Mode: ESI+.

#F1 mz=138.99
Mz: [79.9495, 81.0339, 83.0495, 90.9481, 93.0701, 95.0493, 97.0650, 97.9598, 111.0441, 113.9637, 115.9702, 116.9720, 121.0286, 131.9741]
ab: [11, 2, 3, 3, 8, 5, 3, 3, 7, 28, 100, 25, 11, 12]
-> Likely inorganic or metal-containing ion. This scan alone may not settle the call. (p = 0.78). tR 21 s.

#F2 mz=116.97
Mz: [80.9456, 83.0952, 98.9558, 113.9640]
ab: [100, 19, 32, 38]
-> Likely inorganic or metal-containing ion. (p = 0.80). tR 20 s.

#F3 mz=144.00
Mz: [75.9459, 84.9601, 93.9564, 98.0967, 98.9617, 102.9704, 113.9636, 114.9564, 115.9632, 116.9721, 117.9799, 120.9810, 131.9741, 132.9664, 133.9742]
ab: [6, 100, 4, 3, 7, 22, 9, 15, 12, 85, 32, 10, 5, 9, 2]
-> Likely inorganic or metal-containing ion. (p = 0.80). tR 21 s.

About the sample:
Species: Homo sapiens
Acquired on: Q Exactive
Material: feces
Method: Q Exactive
Dataset: AMG SeedGrant
MassIVE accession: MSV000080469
